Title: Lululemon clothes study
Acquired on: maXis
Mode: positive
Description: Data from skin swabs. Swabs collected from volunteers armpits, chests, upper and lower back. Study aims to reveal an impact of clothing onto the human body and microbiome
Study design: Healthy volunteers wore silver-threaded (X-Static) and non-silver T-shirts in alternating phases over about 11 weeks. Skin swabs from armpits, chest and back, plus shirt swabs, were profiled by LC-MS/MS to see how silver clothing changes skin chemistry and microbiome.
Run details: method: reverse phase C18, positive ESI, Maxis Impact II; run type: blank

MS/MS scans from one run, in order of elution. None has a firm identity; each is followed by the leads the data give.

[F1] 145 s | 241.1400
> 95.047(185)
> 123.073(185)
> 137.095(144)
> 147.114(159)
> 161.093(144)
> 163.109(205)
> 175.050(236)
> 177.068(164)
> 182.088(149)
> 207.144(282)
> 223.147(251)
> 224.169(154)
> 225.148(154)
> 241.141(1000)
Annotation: Unknown.

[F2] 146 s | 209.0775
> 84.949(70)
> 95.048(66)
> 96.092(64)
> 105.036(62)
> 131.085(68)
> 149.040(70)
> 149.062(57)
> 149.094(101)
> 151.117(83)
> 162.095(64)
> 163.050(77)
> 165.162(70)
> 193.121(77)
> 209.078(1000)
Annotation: Tentative composition C9H14NaO4+. This scan alone may not settle the call.

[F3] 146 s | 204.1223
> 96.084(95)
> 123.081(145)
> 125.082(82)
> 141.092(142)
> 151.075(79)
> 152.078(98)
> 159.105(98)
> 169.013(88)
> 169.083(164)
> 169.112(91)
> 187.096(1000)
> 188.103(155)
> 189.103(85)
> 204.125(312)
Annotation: Likely formula C9H14O4 ([M+NH4]+, ion C9H18NO4+). This scan alone may not settle the call.
Peak formulas, by exact mass: 204.125: C9H18NO4+ precursor; 187.096: C9H15O4+; 151.075: C9H11O2+; 141.092: C8H13O2+; 123.081: C8H11O+

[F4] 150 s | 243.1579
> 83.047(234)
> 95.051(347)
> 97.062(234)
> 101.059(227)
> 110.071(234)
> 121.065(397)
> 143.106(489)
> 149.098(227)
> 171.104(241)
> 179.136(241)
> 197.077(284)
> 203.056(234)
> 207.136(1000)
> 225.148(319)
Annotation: Tentative composition C13H23O4+. This scan alone may not settle the call. Much of the strong signal is not assigned to this ion.

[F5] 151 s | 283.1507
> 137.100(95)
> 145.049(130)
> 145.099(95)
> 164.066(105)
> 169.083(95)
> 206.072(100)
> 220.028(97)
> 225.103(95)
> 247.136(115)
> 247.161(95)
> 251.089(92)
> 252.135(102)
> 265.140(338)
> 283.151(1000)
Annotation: Tentative composition C15H23O5+. This scan alone may not settle the call.

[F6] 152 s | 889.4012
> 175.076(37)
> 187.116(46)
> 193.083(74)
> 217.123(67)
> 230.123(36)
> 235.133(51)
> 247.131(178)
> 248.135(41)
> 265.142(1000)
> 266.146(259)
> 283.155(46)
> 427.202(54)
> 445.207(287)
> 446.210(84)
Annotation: Tentative composition C42H65O20+.
Peak formulas, by exact mass: 445.207: C21H33O10+; 427.202: C32H27O+; 283.155: C15H23O5+; 265.142: C15H21O4+; 247.131: C15H19O3+; 235.133: C14H19O3+; 217.123: C14H17O2+

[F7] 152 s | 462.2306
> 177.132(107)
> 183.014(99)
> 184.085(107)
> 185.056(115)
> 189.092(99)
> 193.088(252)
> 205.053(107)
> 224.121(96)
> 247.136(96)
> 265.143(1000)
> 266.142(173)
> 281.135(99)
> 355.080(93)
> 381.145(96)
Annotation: Tentative composition C21H36NO10+. This scan alone may not settle the call.
Peak formulas, by exact mass: 281.135: C15H21O5+; 266.142: C14H20NO4+; 265.143: C15H21O4+; 189.092: C12H13O2+; 183.014: C4H7O8+

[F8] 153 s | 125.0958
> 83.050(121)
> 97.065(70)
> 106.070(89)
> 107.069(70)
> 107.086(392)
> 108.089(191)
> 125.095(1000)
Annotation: Likely formula C8H12O ([M+H]+, ion C8H13O+). This scan alone may not settle the call.
Peak formulas, by exact mass: 125.095: C8H13O+ precursor; 107.086: C8H11+; 97.065: C6H9O+; 83.050: C5H7O+
Structure candidates for C8H12O [M+H]+, most likely first: 3,6-dimethylcyclohex-3-en-1-one, CC1=CCC(C)C(=O)C1, p=0.17; 6-Methyl-3,5-heptadien-2-one, CC(=O)C=CC=C(C)C, p=0.16; 4,6-dimethylcyclohex-3-en-1-one, CC1=CCC(=O)C(C)C1, p=0.05; 3,5,5-trimethyl-2-cyclopenten-1-one, CC1=CC(=O)C(C)(C)C1, p=0.03; something else, p=0.59

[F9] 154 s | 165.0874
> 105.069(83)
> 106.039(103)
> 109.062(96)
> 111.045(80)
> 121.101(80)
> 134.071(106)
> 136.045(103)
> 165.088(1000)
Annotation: Tentative composition C8H14NaO2+.
Peak formulas, by exact mass: 165.088: C8H14NaO2+ precursor; 109.062: C5H10NaO+
Structure candidates for C8H14O2 [M+Na]+, most likely first: 2-Methylallyl butyrate, C=C(C)COC(=O)CCC, p=0.49; something else, p=0.51

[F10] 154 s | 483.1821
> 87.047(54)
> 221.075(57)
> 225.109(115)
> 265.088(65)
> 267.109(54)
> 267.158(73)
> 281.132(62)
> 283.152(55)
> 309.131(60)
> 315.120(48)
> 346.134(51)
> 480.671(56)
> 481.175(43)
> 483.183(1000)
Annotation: Tentatively CC(CCc1ccc(O)cc1)OC1OC(COC2OCC(O)(CO)C2O)C(O)C(O)C1O or a related isomer (C21H32O11, [M+Na]+). Another ion of the same compound would help confirm this.
Peak formulas, by exact mass: 267.109: C10H19O8+; 225.109: C10H18NaO4+

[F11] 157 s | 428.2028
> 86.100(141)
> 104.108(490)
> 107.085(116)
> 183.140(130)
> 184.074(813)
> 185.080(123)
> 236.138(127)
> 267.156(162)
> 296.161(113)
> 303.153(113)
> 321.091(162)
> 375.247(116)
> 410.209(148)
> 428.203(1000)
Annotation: Tentatively the lipid LPC 9:1;O2 (C17H34NO9P, [M+H]+). This scan alone may not settle the call.
Peak formulas, by exact mass: 428.203: C17H35NO9P+ precursor; 296.161: C12H27NO5P+; 183.140: C11H19O2+; 107.085: C8H11+; 104.108: C5H14NO+

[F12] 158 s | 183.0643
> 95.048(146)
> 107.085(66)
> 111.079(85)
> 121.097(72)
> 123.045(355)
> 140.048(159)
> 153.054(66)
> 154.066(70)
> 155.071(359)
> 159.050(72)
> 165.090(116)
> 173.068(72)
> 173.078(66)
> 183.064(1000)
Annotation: Likely formula C9H10O4 ([M+H]+, ion C9H11O4+).
Peak formulas, by exact mass: 183.064: C9H11O4+ precursor; 155.071: C8H11O3+; 153.054: C8H9O3+; 123.045: C7H7O2+; 111.079: C7H11O+; 95.048: C6H7O+
Structure candidates for C9H10O4 [M+H]+, most likely first: Syringaldehyde, COc1cc(C=O)cc(OC)c1O, p=0.25; 2-hydroxy-4,6-dimethoxybenzaldehyde, COc1cc(O)c(C=O)c(OC)c1, p=0.06; 4,5-dihydroxy-2-methoxy-3-methylbenzaldehyde, COc1c(C=O)cc(O)c(O)c1C, p=0.03; something else, p=0.66

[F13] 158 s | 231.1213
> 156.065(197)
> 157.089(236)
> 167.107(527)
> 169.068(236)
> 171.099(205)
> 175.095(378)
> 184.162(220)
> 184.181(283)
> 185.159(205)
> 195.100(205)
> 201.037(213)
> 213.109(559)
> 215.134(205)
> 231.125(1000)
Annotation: Tentative composition C11H19O5+. This scan alone may not settle the call.

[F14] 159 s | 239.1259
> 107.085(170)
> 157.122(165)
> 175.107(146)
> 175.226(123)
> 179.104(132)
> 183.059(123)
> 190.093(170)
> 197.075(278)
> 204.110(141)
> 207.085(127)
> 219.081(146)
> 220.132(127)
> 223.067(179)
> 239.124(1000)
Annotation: Neutral losses: C2H4O2 to 179.104, C5H8O4 to 107.085.

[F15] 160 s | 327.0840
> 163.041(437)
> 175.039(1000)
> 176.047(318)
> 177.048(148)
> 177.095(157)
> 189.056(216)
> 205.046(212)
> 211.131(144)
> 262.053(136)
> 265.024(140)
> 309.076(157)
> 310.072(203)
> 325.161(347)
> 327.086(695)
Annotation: Tentative composition C18H15O6+. This scan alone may not settle the call. Much of the strong signal is not assigned to this ion.

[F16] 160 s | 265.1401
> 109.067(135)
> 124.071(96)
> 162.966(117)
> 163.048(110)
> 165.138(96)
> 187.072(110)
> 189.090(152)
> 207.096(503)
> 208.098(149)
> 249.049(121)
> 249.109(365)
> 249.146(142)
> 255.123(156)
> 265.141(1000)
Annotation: Tentative composition C15H21O4+. This scan alone may not settle the call. Much of the strong signal is not assigned to this ion.

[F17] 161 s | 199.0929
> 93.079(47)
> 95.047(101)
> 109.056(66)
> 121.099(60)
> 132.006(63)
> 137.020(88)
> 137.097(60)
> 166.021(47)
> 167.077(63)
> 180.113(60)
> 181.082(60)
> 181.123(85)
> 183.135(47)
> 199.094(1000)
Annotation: Composition C8H16NaO4+; not identified further. Another ion of the same compound would help confirm this.

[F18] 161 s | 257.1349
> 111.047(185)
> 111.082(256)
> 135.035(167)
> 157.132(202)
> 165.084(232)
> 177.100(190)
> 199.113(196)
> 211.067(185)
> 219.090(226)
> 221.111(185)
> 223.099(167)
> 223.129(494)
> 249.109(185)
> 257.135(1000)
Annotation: Tentative composition C11H22NaO5+. Another ion of the same compound would help confirm this. Much of the strong signal is not assigned to this ion.

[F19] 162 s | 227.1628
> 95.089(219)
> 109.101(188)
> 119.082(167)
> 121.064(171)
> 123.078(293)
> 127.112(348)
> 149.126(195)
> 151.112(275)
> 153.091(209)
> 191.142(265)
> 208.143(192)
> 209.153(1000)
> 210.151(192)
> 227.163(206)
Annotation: Tentative composition C13H23O3+.
Peak formulas, by exact mass: 227.163: C13H23O3+ precursor; 209.153: C13H21O2+; 191.142: C13H19O+; 153.091: C9H13O2+; 151.112: C10H15O+; 127.112: C8H15O+; 121.064: C8H9O+; 109.101: C8H13+

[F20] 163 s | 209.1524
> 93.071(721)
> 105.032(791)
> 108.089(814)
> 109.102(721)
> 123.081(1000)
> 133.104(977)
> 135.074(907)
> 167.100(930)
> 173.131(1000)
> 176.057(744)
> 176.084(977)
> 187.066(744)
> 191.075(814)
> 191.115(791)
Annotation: Tentative composition C13H21O2+.

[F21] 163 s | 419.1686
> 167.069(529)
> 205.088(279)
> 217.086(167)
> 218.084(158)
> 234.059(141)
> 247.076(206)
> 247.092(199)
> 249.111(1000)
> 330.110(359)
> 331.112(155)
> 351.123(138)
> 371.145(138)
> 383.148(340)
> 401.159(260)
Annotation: Tentatively syringaresinol, COc1cc(C2OCC3C(c4cc(OC)c(O)c(OC)c4)OCC23)cc(OC)c1O or a related isomer (C22H26O8, [M+H]+).
Peak formulas, by exact mass: 401.159: C22H25O7+; 383.148: C22H23O6+; 371.145: C21H23O6+; 351.123: C21H19O5+; 249.111: C14H17O4+; 217.086: C13H13O3+; 205.088: C12H13O3+; 167.069: C9H11O3+
Structure candidates for C22H26O8 [M+H]+, most likely first: syringaresinol, COc1cc(C2OCC3C(c4cc(OC)c(O)c(OC)c4)OCC23)cc(OC)c1O, p=0.34; something else, p=0.66

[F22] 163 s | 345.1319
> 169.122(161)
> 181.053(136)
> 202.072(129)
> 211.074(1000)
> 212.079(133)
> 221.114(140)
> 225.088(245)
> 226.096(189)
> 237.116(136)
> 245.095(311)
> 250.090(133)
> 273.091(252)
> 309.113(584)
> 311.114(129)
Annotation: Tentative composition C19H21O6+.
Peak formulas, by exact mass: 309.113: C19H17O4+; 273.091: C19H13O2+; 245.095: C18H13O+; 211.074: C14H11O2+
Structure candidates for C19H20O6 [M+H]+, most likely first: Carpinontriol A, O=C1CC(O)C(O)Cc2ccc(O)c(c2)-c2cc(ccc2O)CC1O, p=0.09; O=C1CC(O)Cc2ccc(O)c(c2)-c2cc(ccc2O)CC(O)C1O, p=0.07; something else, p=0.84

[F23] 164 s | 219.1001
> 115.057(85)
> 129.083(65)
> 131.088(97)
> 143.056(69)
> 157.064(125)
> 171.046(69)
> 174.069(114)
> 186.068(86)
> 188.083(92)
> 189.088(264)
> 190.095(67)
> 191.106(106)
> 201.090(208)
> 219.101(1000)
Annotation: Tentative composition C13H15O3+.

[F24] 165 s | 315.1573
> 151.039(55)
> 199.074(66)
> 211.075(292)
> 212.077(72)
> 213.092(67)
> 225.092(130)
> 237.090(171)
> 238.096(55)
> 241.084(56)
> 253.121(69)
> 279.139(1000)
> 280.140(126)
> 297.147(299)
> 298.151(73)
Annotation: Tentatively Oc1ccc2cc1Oc1ccc(cc1)CCC(O)CC(O)CC2 or a related isomer (C19H22O4, [M+H]+).
Peak formulas, by exact mass: 297.147: C19H21O3+; 279.139: C19H19O2+; 253.121: C17H17O2+; 241.084: C15H13O3+; 237.090: C16H13O2+; 225.092: C15H13O2+; 213.092: C14H13O2+; 211.075: C14H11O2+; 199.074: C13H11O2+; 151.039: C8H7O3+
Structure candidates for C19H22O4 [M+H]+, most likely first: Oc1ccc2cc1Oc1ccc(cc1)CCC(O)CC(O)CC2, p=0.32; Oc1ccc2cc1Oc1ccc(cc1)CCCCC(O)C(O)C2 (in silico), p=0.04; Oc1ccc2cc1Oc1ccc(cc1)C(O)CCCC(O)CC2, p=0.04; Oc1ccc2cc1Oc1ccc(cc1)C(O)CC(O)CCCC2, p=0.03; something else, p=0.57

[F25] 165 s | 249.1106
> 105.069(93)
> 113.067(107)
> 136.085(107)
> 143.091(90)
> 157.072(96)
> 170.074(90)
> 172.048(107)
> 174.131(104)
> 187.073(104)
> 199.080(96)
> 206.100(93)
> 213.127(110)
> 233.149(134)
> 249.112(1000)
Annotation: Tentative composition C14H17O4+. This scan alone may not settle the call.

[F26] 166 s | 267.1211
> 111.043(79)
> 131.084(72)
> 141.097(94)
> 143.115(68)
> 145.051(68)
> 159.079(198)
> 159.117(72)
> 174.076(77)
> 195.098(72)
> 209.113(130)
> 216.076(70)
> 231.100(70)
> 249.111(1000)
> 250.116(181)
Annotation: Tentative composition C14H19O5+. This scan alone may not settle the call.
Peak formulas, by exact mass: 249.111: C14H17O4+; 231.100: C14H15O3+; 159.117: C12H15+; 159.079: C11H11O+; 145.051: C6H9O4+; 111.043: C6H7O2+

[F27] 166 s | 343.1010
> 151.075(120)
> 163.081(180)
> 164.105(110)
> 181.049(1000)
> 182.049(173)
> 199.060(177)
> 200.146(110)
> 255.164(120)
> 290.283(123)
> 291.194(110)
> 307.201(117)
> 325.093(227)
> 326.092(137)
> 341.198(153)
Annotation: Tentative composition C15H19O9+.
Peak formulas, by exact mass: 325.093: C15H17O8+; 199.060: C9H11O5+; 181.049: C9H9O4+; 151.075: C9H11O2+

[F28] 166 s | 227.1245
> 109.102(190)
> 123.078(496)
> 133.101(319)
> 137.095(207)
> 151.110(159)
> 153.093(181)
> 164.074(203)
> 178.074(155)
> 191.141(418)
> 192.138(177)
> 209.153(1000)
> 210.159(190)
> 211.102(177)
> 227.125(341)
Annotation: Composition C10H20NaO4+; not identified further. Another ion of the same compound would help confirm this. Much of the strong signal is not assigned to this ion.

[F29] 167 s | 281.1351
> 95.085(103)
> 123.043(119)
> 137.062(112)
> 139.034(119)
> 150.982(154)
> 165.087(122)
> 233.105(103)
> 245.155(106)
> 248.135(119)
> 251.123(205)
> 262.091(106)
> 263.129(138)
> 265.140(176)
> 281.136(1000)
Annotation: Tentative composition C15H21O5+. This scan alone may not settle the call.
